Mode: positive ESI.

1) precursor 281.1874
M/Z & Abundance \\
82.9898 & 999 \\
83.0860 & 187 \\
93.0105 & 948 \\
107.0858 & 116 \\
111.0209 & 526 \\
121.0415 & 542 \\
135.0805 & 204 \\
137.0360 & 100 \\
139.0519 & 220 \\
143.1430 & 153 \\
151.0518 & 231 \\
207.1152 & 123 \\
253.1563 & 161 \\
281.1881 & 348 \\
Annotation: Ion formula probably C13H30O4P+. tR 9.6 min.
Assigned peaks: 82.9898 H4O3P+ | 83.0860 C6H11+ | 107.0858 C8H11+ | 111.0209 C2H8O3P+ | 135.0805 C9H11O+ | 137.0360 C4H10O3P+ | 139.0519 C4H12O3P+ | 143.1430 C9H19O+ | 151.0518 C5H12O3P+ | 207.1152 C9H20O3P+ | 253.1563 C11H26O4P+ | 281.1881 C13H30O4P+ precursor
Ranked candidates for C13H29O4P [M+H]+: 1-[methoxy(methyl)phosphoryl]oxy-3-propyloctan-2-ol, CCCCCC(CCC)C(O)COP(C)(=O)OC, p=0.08 | 1-diethoxyphosphorylnonan-1-ol, CCCCCCCCC(O)P(=O)(OCC)OCC, p=0.08 | none of these, p=0.84

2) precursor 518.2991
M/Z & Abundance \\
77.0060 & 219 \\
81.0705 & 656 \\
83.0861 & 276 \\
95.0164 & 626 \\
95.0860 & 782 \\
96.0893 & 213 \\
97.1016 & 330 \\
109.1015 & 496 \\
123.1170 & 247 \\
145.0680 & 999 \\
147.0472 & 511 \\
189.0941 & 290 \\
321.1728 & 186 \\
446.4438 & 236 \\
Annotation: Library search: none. No confident formula. Low-mass fragments fit 123.1170 C9H15+, 109.1015 C8H13+, 97.1016 C7H13+, 95.0860 C7H11+, 83.0861 C6H11+, 81.0705 C6H9+. tR 10.8 min.

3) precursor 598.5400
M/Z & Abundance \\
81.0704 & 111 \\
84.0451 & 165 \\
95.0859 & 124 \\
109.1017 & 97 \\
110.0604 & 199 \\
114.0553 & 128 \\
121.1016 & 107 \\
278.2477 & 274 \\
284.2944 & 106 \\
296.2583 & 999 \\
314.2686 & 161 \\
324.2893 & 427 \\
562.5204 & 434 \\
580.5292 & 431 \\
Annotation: A weak lead: Cer 36:1;O4, C36H71NO5, [M+H]+. tR 11.6 min.
Assigned peaks: 81.0704 C6H9+ | 84.0451 C4H6NO+ | 95.0859 C7H11+ | 109.1017 C8H13+ | 110.0604 C6H8NO+ | 114.0553 C5H8NO2+ | 278.2477 C18H32NO+ | 296.2583 C18H34NO2+ | 314.2686 C18H36NO3+ | 562.5204 C36H68NO3+

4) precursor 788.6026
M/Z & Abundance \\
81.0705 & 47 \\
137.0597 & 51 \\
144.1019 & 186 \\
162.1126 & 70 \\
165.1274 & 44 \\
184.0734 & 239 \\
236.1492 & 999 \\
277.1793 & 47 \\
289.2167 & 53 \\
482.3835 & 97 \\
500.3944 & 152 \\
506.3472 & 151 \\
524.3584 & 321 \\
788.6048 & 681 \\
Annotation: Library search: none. No confident formula. Low-mass fragments fit 162.1126 C7H16NO3+, 144.1019 C7H14NO2+. tR 10.8 min.

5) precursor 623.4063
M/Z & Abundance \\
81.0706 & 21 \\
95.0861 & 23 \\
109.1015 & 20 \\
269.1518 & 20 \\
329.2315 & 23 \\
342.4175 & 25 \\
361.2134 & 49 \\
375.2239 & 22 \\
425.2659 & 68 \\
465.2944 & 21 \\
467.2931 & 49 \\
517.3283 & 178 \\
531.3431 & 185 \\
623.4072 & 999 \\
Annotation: Ion C40H56NaO4+, likely [M+Na]+ of C40H56O4; structure open. tR 11.2 min.

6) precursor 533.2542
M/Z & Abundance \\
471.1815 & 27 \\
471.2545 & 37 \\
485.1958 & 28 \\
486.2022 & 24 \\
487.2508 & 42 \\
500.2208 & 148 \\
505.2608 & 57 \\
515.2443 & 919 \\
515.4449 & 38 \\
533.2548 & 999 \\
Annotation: Ion C33H33N4O3+, likely [M+H]+ of C33H32N4O3; structure open. tR 11.2 min.
Assigned peaks: 471.2545 C32H31N4+ | 487.2508 C32H31N4O+ | 500.2208 C32H28N4O2+• | 505.2608 C32H33N4O2+ | 515.2443 C33H31N4O2+ | 533.2548 C33H33N4O3+ precursor

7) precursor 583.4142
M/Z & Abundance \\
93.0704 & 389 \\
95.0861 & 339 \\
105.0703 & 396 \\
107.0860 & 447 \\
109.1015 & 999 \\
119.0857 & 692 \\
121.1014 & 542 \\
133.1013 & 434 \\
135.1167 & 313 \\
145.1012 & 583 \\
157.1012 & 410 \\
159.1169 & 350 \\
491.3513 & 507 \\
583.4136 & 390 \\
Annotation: Ion formula probably C40H55O3+. tR 10.8 min.
Assigned peaks: 93.0704 C7H9+ | 95.0861 C7H11+ | 105.0703 C8H9+ | 107.0860 C8H11+ | 109.1015 C8H13+ | 119.0857 C9H11+ | 133.1013 C10H13+ | 135.1167 C10H15+ | 145.1012 C11H13+ | 157.1012 C12H13+ | 159.1169 C12H15+ | 583.4136 C40H55O3+ precursor

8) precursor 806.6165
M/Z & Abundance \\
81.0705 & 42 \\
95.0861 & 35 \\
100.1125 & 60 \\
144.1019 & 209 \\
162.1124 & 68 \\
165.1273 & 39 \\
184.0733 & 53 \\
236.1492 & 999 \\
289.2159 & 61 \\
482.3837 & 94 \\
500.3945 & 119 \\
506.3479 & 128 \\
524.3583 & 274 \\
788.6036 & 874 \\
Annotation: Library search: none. No confident formula. Low-mass fragments fit 162.1124 C7H16NO3+, 144.1019 C7H14NO2+, 100.1125 C6H14N+. tR 10.8 min.

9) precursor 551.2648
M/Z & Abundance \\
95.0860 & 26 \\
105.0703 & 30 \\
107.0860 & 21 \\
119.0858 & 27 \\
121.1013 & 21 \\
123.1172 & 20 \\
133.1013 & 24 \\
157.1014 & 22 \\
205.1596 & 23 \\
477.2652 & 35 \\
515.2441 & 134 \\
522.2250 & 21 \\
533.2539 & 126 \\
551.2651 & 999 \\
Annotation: Ion formula probably C33H35N4O4+. This ion alone may not settle the call. tR 11.2 min.
Assigned peaks: 95.0860 C7H11+ | 105.0703 C8H9+ | 107.0860 C8H11+ | 119.0858 C9H11+ | 123.1172 C9H15+ | 133.1013 C10H13+ | 157.1014 C12H13+ | 205.1596 C14H21O+ | 477.2652 C31H33N4O+ | 515.2441 C33H31N4O2+ | 551.2651 C33H35N4O4+ precursor

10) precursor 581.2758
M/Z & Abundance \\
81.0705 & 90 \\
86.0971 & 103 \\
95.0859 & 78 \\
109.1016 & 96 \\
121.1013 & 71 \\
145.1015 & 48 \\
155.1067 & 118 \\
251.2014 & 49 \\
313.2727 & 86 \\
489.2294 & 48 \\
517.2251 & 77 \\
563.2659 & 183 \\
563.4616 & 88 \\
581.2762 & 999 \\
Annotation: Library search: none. No confident formula. Losses from the precursor: H2O to 563.2659. Low-mass fragments fit 155.1067 C9H15O2+, 145.1015 C11H13+, 109.1016 C8H13+, 95.0859 C7H11+. tR 10.4 min.

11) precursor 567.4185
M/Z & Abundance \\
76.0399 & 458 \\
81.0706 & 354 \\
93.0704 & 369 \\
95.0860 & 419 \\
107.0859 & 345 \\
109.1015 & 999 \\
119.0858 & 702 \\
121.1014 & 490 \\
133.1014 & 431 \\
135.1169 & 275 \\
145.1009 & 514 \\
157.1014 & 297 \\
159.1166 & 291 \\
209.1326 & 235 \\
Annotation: Ion C40H55O2+, likely [M+H]+ of C40H54O2; structure open. Likely class: Prenol lipids. tR 11.7 min.
Assigned peaks: 81.0706 C6H9+ | 93.0704 C7H9+ | 95.0860 C7H11+ | 107.0859 C8H11+ | 109.1015 C8H13+ | 119.0858 C9H11+ | 133.1014 C10H13+ | 135.1169 C10H15+ | 145.1009 C11H13+ | 157.1014 C12H13+ | 159.1166 C12H15+ | 209.1326 C16H17+
Ranked candidates for C40H54O2 [M+H]+: Diatoxanthin, CC(C#CC1=C(C)CC(O)CC1(C)C)=CC=CC(C)=CC=CC=C(C)C=CC=C(C)C=CC1=C(C)CC(O)CC1(C)C, p=0.11 | none of these, p=0.89

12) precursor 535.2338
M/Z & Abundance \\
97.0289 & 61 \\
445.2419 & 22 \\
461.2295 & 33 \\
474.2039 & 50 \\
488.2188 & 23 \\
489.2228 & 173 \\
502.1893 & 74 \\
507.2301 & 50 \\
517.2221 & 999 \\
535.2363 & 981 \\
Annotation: Ion C32H31N4O4+, likely [M+H]+ of C32H30N4O4; structure open. tR 10.9 min.

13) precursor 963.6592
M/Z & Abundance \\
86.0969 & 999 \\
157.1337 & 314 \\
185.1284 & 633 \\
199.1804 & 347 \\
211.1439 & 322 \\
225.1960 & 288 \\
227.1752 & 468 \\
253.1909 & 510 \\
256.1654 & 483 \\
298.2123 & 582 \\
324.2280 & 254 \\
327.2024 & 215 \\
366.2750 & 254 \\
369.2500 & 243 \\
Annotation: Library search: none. No confident formula. Low-mass fragments fit 157.1337 C8H17N2O+, 86.0969 C5H12N+. tR 10.1 min.

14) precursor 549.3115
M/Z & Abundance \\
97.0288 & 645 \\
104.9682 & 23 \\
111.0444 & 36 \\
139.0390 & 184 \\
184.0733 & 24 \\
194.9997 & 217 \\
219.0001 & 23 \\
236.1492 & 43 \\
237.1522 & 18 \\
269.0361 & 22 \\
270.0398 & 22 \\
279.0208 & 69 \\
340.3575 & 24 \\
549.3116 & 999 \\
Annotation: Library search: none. No confident formula. Low-mass fragments fit 139.0390 C7H7O3+, 111.0444 C6H7O2+, 97.0288 C5H5O2+. tR 10.3 min.

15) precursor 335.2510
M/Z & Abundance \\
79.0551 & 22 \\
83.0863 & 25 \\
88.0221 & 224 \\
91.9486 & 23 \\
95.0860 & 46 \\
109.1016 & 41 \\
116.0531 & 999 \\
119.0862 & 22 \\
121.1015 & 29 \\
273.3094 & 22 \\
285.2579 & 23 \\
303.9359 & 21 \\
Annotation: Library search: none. Tentative formulas, best first: C20H35N2S+ (score 0.81, explains 68%). Top candidate: [M+H]+ of C20H34N2S. Assuming C20H35N2S+: fragments: 116.0531 C5H10NS+, 109.1016 C8H13+, 95.0860 C7H11+, 88.0221 C3H6NS+. tR 11.1 min.

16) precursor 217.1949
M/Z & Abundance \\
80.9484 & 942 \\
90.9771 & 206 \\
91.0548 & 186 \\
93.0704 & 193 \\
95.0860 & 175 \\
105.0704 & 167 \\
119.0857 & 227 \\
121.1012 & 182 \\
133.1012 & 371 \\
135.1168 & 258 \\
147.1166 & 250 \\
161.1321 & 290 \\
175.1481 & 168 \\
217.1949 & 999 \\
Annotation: Composition C16H25+; not identified further. tR 9.7 min.
Assigned peaks: 91.0548 C7H7+ | 93.0704 C7H9+ | 95.0860 C7H11+ | 105.0704 C8H9+ | 119.0857 C9H11+ | 133.1012 C10H13+ | 135.1168 C10H15+ | 147.1166 C11H15+ | 161.1321 C12H17+ | 175.1481 C13H19+ | 217.1949 C16H25+ precursor

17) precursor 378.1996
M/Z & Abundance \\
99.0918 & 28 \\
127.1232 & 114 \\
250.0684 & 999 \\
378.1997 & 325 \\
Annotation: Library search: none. Tentative formulas, best first: C23H28N3S+ (score 0.83, explains 93%). Assuming C23H28N3S+: assigned ions: 250.0684 C16H12NS+, 127.1232 C7H15N2+. tR 9.3 min.

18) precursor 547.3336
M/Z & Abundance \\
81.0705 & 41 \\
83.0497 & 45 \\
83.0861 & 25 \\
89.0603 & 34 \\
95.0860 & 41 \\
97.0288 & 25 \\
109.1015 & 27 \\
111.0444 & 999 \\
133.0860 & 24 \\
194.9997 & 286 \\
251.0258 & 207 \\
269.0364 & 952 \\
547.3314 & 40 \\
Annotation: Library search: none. Tentative formulas, best first: C35H48O3P+ (score 0.12, explains 95%). Low-mass fragments fit 111.0444 C6H7O2+. tR 10.6 min.

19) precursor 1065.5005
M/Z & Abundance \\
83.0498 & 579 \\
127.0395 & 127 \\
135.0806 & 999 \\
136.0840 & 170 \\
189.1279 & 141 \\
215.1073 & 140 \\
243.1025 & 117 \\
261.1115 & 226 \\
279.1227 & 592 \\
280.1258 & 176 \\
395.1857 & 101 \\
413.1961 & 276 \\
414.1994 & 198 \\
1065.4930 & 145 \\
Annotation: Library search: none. No confident formula. Low-mass fragments fit 135.0806 C9H11O+, 127.0395 C6H7O3+, 83.0498 C5H7O+. tR 10.8 min.

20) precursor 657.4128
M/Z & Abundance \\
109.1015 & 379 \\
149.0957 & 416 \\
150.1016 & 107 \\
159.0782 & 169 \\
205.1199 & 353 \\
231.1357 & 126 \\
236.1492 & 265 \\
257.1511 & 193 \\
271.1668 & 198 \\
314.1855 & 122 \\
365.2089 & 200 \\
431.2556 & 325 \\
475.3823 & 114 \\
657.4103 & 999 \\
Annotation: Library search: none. No confident formula. Low-mass fragments fit 109.1015 C8H13+. tR 10.5 min.

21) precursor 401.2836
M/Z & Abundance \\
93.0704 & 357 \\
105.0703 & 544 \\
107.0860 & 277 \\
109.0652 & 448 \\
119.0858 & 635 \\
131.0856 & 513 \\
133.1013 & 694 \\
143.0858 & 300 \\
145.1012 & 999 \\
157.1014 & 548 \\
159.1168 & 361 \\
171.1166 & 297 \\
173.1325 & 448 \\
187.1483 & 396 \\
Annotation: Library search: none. Tentative formulas, best first: C29H37O+ (score 0.89, explains 96%). Assuming C29H37O+: peaks explained: 187.1483 C14H19+, 173.1325 C13H17+, 171.1166 C13H15+, 159.1168 C12H15+, 157.1014 C12H13+, 145.1012 C11H13+, 143.0858 C11H11+, 133.1013 C10H13+, 131.0856 C10H11+, 119.0858 C9H11+, 109.0652 C7H9O+, 107.0860 C8H11+, 105.0703 C8H9+, 93.0704 C7H9+. tR 10.9 min.

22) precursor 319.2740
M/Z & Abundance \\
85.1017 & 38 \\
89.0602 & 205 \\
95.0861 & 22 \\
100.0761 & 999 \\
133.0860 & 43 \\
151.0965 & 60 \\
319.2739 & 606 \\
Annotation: Ion formula probably C20H35N2O+. tR 10.8 min.
Assigned peaks: 100.0761 C5H10NO+ | 319.2739 C20H35N2O+ precursor

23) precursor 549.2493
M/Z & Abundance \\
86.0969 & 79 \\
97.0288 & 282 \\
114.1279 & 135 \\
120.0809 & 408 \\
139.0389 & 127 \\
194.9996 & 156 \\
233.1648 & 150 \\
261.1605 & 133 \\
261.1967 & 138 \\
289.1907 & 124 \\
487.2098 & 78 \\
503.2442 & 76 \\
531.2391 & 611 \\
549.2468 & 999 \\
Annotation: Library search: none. No confident formula. Losses from the precursor: H2O to 531.2391, CH2O2 to 503.2442. Low-mass fragments fit 139.0389 C7H7O3+, 120.0809 C8H10N+, 114.1279 C7H16N+, 97.0288 C5H5O2+, 86.0969 C5H12N+. tR 10.6 min.

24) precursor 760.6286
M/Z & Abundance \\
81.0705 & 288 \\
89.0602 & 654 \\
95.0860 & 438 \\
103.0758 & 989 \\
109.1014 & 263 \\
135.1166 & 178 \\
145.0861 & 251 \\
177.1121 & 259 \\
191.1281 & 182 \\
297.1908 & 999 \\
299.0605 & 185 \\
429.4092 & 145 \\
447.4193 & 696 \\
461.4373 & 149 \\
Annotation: Ion formula probably C43H86NO9+. tR 11.5 min.
Assigned peaks: 81.0705 C6H9+ | 95.0860 C7H11+ | 103.0758 C5H11O2+ | 109.1014 C8H13+ | 135.1166 C10H15+ | 145.0861 C7H13O3+ | 191.1281 C9H19O4+ | 297.1908 C13H29O7+

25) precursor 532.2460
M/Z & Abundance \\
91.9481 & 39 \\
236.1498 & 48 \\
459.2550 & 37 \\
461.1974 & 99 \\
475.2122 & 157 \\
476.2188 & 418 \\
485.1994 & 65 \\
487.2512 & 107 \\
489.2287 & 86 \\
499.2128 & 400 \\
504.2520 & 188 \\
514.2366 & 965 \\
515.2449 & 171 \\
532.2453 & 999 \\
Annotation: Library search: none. No confident formula. Losses from the precursor: H2O to 514.2366, CO to 504.2520. tR 11.3 min.

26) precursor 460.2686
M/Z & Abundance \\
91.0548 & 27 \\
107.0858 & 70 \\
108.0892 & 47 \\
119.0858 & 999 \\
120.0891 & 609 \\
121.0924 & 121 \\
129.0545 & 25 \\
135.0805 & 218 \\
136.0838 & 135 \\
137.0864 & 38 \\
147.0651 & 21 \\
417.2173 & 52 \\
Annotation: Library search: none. No confident formula. Low-mass fragments fit 135.0805 C9H11O+, 119.0858 C9H11+, 107.0858 C8H11+. tR 9.5 min.

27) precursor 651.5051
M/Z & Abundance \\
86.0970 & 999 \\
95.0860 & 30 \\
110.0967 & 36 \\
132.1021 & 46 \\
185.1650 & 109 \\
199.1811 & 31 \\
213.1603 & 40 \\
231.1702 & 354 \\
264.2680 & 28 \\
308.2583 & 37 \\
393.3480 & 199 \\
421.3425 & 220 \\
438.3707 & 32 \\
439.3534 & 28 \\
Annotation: Ion C36H67N4O6+, likely [M+H]+ of C36H66N4O6; structure open. tR 11.4 min.
Assigned peaks: 86.0970 C5H12N+ | 132.1021 C6H14NO2+ | 185.1650 C10H21N2O+ | 213.1603 C11H21N2O2+ | 231.1702 C11H23N2O3+ | 393.3480 C24H45N2O2+ | 421.3425 C25H45N2O3+

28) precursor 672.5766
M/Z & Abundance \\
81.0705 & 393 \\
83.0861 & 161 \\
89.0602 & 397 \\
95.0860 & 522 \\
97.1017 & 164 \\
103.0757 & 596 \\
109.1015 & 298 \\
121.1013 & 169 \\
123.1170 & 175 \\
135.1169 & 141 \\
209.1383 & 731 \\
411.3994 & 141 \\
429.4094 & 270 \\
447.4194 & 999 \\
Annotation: Ion formula probably C39H78NO7+. tR 11.6 min.
Assigned peaks: 81.0705 C6H9+ | 83.0861 C6H11+ | 95.0860 C7H11+ | 97.1017 C7H13+ | 103.0757 C5H11O2+ | 109.1015 C8H13+ | 123.1170 C9H15+ | 135.1169 C10H15+ | 209.1383 C9H21O5+

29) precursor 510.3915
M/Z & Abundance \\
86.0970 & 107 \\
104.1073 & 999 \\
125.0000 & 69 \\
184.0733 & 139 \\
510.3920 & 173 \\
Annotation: Likely the lipid LPC O-18:0 (C26H56NO6P, [M+H]+). tR 9.8 min.
Assigned peaks: 86.0970 C5H12N+ | 104.1073 C5H14NO+ | 125.0000 C2H6O4P+ | 184.0733 C5H15NO4P+ | 510.3920 C26H57NO6P+ precursor

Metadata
Source given for the study: environmental samples
Acquired on: Q Exactive
Preparation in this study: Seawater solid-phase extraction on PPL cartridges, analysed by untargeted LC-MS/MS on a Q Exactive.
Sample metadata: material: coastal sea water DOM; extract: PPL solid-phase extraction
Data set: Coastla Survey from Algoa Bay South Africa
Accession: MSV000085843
